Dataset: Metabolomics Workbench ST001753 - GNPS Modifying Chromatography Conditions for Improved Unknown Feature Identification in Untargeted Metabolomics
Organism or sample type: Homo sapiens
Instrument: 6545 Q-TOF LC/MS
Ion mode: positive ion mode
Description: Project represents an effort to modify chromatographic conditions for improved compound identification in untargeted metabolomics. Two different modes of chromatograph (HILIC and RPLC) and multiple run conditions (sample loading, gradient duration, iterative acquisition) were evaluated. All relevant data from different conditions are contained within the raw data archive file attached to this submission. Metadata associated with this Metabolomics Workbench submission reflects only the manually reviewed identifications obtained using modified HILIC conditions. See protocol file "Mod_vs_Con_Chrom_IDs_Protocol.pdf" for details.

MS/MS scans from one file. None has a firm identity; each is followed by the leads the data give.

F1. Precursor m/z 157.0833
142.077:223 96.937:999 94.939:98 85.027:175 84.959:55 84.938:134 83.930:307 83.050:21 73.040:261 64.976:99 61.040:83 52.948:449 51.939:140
Likely inorganic or metal-containing ion. (p = 0.80)

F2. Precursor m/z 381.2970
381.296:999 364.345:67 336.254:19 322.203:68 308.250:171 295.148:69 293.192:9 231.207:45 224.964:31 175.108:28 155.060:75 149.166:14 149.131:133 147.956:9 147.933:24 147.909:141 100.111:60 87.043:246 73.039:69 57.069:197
By mass alone: 100.111 C6H14N+, 73.039 C2H5N2O+, 57.069 C4H9+. No formula scored well. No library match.

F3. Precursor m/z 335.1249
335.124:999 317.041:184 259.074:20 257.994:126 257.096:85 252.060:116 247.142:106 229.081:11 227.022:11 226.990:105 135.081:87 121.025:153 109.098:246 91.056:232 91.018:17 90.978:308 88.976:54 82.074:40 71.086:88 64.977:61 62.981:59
Ion C19H20NaO4+, likely [M+Na]+ of C19H20O4; structure open.

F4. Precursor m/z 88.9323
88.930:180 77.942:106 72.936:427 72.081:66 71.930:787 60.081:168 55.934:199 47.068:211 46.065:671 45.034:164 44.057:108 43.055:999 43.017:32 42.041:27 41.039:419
Probably not a sample metabolite as such: iron adduct ion, FeHO2+. (p = 0.97)

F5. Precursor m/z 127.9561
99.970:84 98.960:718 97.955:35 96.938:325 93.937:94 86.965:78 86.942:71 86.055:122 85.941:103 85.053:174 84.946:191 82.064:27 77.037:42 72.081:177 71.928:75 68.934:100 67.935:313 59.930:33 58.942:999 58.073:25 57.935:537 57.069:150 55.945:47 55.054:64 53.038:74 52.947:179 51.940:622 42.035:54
Likely inorganic or metal-containing ion. (p = 0.80)

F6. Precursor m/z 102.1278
102.127:549[C6H16N+ (precursor)] 84.938:23 74.097:852[C4H12N+ (C2H4 lost)] 74.060:31 73.939:64 72.937:35 72.081:273[C4H10N+ (C2H6 lost)] 72.044:30 58.065:999[C3H8N+ (C3H8 lost)] 57.069:35 46.066:720[C2H8N+ (C4H8 lost)] 46.029:64 44.050:258[C2H6N+ (C4H10 lost)] 41.039:98[C3H5+ (C3H11N lost)]
Likely Triethylamine, CCN(CC)CC (C6H15N, [M+H]+). (p = 0.80).
Chance of each structure for C6H15N [M+H]+: Triethylamine, CCN(CC)CC (0.80); not listed (0.20)

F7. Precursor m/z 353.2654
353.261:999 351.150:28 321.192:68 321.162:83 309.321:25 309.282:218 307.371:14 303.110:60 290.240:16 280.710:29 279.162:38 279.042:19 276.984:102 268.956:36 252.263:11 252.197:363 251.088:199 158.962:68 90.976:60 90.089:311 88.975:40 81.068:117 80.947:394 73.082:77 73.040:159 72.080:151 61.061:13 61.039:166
By mass alone: 73.040 C2H5N2O+, 72.080 C4H10N+. No formula scored well. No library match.

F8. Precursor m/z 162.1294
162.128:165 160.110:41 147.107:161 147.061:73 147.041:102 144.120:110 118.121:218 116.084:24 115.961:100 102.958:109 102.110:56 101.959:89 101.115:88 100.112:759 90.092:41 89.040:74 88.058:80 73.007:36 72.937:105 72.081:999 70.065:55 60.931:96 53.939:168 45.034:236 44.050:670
Mass differences fit H2O to 144.120. By mass alone: 100.112 C6H14N+, 72.081 C4H10N+, 70.065 C4H8N+, 44.050 C2H6N+. No formula scored well. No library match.

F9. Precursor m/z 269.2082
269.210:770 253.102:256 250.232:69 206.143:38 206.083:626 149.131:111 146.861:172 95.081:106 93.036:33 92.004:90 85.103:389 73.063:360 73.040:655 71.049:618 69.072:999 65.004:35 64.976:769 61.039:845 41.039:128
By mass alone: 41.039 C3H5+. No formula scored well. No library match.

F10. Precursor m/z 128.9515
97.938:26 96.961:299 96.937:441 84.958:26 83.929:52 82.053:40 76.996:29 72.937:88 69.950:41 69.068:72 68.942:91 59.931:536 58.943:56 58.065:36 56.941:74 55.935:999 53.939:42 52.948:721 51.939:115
Likely inorganic or metal-containing ion. (p = 0.80)

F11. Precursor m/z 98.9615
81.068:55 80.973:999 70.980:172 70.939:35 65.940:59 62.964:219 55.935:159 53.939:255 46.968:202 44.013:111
Likely inorganic or metal-containing ion. (p = 0.80)

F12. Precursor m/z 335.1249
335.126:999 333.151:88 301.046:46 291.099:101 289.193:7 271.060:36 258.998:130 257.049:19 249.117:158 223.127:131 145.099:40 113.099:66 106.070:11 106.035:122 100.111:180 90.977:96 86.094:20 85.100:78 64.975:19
By mass alone: 100.111 C6H14N+, 85.100 C6H13+. No formula scored well. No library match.

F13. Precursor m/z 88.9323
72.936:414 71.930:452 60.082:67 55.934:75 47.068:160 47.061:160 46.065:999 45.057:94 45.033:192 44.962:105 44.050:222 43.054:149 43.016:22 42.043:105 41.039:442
Probably not a sample metabolite as such: iron adduct ion, FeHO2+. (p = 0.97)

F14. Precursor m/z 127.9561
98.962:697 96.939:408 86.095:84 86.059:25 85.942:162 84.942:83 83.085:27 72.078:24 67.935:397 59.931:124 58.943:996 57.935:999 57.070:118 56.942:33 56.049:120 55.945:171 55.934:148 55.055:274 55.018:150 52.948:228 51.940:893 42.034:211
Likely inorganic or metal-containing ion. (p = 0.80)

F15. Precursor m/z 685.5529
685.552:999[C45H74NaO3+ (precursor)] 618.282:7 548.275:5 454.333:6 431.084:16 318.310:6 318.209:8 317.207:156[C18H30NaO3+] 281.135:11 281.049:8
A weak lead: CE 18:3;O, C45H74O3, [M+Na]+. (p = 0.63)

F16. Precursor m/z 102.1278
102.127:464[C6H16N+ (precursor)] 83.930:25 74.097:711[C4H12N+ (C2H4 lost)] 72.081:182[C4H10N+ (C2H6 lost)] 59.074:26 58.065:999[C3H8N+ (C3H8 lost)] 57.070:92[C4H9+ (C2H7N lost)] 56.049:40 46.066:435[C2H8N+ (C4H8 lost)] 46.028:39 44.050:105[C2H6N+ (C4H10 lost)] 41.038:62[C3H5+ (C3H11N lost)]
Likely Triethylamine, CCN(CC)CC (C6H15N, [M+H]+). (p = 0.80).
Chance of each structure for C6H15N [M+H]+: Triethylamine, CCN(CC)CC (0.80); not listed (0.20)

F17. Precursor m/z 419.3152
401.073:21 388.258:29 373.184:28 368.798:35 356.798:35 343.266:21 310.795:28 294.808:36 283.833:21 230.006:24 223.058:29 167.032:37 149.022:406 140.069:28 90.976:37 86.105:67 85.101:286[C6H13+] 72.092:28 71.086:999[C5H11+] 58.072:27 57.070:355[C4H9+] 43.054:178[C3H7+]
Tentative composition C26H43O4+. This spectrum alone may not be enough to confirm it. (p = 0.68)

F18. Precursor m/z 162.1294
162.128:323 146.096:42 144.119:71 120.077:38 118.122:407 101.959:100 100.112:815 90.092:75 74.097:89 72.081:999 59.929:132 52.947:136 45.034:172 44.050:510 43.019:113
By mass alone: 100.112 C6H14N+, 72.081 C4H10N+, 44.050 C2H6N+. No formula scored well. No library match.

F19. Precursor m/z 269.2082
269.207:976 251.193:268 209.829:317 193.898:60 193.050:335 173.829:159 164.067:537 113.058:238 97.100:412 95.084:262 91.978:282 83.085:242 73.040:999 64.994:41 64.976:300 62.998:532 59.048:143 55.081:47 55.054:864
By mass alone: 59.048 C3H7O+, 55.054 C4H7+. No formula scored well. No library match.
